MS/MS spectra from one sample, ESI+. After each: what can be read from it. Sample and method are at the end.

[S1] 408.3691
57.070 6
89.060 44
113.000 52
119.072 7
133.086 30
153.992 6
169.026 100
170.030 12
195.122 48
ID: The ion is C22H50NO5+. This scan alone may not settle the call. Much of the strong signal is not assigned to this ion. tR 7.9 min.

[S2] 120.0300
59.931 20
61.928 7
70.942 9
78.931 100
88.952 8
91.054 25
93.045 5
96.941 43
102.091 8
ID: Reads as inorganic or metal-containing ion. (p = 0.80). tR 7.9 min.

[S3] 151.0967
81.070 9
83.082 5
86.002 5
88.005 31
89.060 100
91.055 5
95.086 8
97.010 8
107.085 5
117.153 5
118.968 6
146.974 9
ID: [M+H]+ of C6H14O4, probably Triethylene glycol, OCCOCCOCCO. Likely class: Organooxygen compounds. (p = 0.81). tR 7.9 min.
Peaks: 89.060 = C4H9O2+ (*CCOCCO)
Structure candidates for C6H14O4 [M+H]+, most likely first: Triethylene glycol, OCCOCCOCCO 0.81; other 0.19

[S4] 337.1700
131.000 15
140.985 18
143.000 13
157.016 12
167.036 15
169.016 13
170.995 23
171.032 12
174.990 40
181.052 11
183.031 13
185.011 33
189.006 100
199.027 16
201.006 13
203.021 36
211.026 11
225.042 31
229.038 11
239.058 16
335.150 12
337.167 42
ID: Reads as nickel adduct ion (NiC15H35O2S+). (p = 0.66). tR 7.9 min.

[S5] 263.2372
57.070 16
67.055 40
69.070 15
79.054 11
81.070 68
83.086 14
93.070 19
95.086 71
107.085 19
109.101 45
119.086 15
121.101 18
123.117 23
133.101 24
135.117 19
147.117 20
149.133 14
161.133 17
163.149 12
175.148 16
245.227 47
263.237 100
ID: The ion is C18H31O+. (p = 1.00). tR 7.9 min.
Peaks: 57.070 = C4H9+; 67.055 = C5H7+; 69.070 = C5H9+; 79.054 = C6H7+; 81.070 = C6H9+; 83.086 = C6H11+; 93.070 = C7H9+; 95.086 = C7H11+; 107.085 = C8H11+; 109.101 = C8H13+; 119.086 = C9H11+; 121.101 = C9H13+; 123.117 = C9H15+; 133.101 = C10H13+; 135.117 = C10H15+; 147.117 = C11H15+; 149.133 = C11H17+; 161.133 = C12H17+; 163.149 = C12H19+; 175.148 = C13H19+; 245.227 = C18H29+; 263.237 = C18H31O+ precursor

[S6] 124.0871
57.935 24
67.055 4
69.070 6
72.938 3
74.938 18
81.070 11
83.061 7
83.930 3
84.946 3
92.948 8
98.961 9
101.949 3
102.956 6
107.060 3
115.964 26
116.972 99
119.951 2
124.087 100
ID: Reads as inorganic or metal-containing ion. (p = 0.80). tR 7.9 min.

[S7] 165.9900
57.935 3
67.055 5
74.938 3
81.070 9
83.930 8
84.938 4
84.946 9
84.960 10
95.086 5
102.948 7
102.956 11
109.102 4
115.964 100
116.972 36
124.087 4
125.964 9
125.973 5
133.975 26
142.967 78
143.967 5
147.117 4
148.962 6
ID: Reads as inorganic or metal-containing ion. (p = 0.80). tR 7.9 min.

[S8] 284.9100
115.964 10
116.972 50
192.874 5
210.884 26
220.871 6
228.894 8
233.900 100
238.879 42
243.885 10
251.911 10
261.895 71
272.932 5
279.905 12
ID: Reads as inorganic or metal-containing ion. (p = 0.80). tR 7.9 min.

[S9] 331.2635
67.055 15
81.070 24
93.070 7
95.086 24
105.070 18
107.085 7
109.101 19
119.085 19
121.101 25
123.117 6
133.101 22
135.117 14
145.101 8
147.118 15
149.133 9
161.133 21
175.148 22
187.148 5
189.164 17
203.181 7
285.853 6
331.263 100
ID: Tentatively the lipid FA 22:4;O (C22H36O3, [M+H-H2O]+). (p = 0.82). tR 8.0 min.
Peaks: 67.055 = C5H7+; 81.070 = C6H9+; 93.070 = C7H9+; 95.086 = C7H11+; 105.070 = C8H9+; 107.085 = C8H11+; 109.101 = C8H13+; 119.085 = C9H11+; 121.101 = C9H13+; 123.117 = C9H15+; 133.101 = C10H13+; 135.117 = C10H15+; 145.101 = C11H13+; 147.118 = C11H15+; 149.133 = C11H17+; 161.133 = C12H17+; 175.148 = C13H19+; 187.148 = C14H19+; 189.164 = C14H21+; 203.181 = C15H23+; 331.263 = C22H35O2+ precursor

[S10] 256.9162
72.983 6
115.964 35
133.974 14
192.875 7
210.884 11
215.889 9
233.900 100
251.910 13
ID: Reads as inorganic or metal-containing ion. (p = 0.80). tR 8.0 min.

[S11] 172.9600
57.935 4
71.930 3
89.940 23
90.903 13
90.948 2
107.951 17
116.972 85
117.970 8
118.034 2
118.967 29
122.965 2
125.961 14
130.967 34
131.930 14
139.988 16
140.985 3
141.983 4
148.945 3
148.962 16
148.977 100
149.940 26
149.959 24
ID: Reads as inorganic or metal-containing ion. (p = 0.80). tR 8.0 min.

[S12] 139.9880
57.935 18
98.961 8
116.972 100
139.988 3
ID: Reads as inorganic or metal-containing ion. This scan alone may not settle the call. (p = 0.78). tR 8.0 min.

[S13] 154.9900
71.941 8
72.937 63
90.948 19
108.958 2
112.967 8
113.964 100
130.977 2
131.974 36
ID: Reads as inorganic or metal-containing ion. (p = 0.80). tR 8.0 min.

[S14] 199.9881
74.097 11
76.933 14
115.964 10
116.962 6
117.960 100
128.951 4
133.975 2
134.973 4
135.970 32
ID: Reads as inorganic or metal-containing ion. (p = 0.80). tR 8.1 min.

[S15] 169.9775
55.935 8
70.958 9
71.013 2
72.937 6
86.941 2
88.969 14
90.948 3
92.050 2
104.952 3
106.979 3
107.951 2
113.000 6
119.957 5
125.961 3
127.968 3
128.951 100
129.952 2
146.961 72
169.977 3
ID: Reads as inorganic or metal-containing ion. (p = 0.80). tR 8.1 min.

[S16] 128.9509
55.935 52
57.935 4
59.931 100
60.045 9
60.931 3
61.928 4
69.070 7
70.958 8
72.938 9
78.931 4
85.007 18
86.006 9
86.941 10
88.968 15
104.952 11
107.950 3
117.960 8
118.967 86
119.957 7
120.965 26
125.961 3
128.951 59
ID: Reads as inorganic or metal-containing ion. (p = 0.80). tR 8.1 min.

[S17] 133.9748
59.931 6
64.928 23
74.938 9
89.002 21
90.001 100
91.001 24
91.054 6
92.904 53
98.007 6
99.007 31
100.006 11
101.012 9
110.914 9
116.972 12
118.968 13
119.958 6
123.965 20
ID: Reads as inorganic or metal-containing ion. This scan alone may not settle the call. (p = 0.78). tR 8.1 min.

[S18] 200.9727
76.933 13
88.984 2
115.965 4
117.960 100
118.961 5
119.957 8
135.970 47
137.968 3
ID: Reads as inorganic or metal-containing ion. (p = 0.80). tR 8.1 min.

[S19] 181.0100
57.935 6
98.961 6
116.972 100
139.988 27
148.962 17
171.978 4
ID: Reads as inorganic or metal-containing ion. (p = 0.80). tR 8.1 min.

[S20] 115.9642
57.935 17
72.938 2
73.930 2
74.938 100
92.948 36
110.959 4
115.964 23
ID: Reads as inorganic or metal-containing ion. (p = 0.80). tR 8.2 min.

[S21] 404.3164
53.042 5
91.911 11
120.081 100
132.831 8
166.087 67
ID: [M+H]+ of C25H41NO3; a weak lead is Phe-C16:0, CCCCCCCCCCCCCCCC(=O)NC(Cc1ccccc1)C(=O)O or something close to it. Likely class: Carboxylic acids and derivatives. (p = 0.52). tR 8.2 min.
Peaks: 120.081 = C8H10N+; 166.087 = C9H12NO2+
Structure candidates for C25H41NO3 [M+H]+, most likely first: Phe-C16:0, CCCCCCCCCCCCCCCC(=O)NC(Cc1ccccc1)C(=O)O 0.52; other 0.48

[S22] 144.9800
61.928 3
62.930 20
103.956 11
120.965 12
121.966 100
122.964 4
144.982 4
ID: Reads as inorganic or metal-containing ion. (p = 0.80). tR 8.2 min.

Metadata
Sample origin: Mus musculus
Acquired on: Q Exactive
Study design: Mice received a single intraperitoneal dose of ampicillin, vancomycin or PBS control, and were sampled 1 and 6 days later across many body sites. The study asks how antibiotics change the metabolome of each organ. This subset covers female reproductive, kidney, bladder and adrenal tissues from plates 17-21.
Sex: female
Material: vagina
Extract: methanol-water (1:1)
Method: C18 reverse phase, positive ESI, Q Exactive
Data set: ABX 3D Mouse Plates 17-21
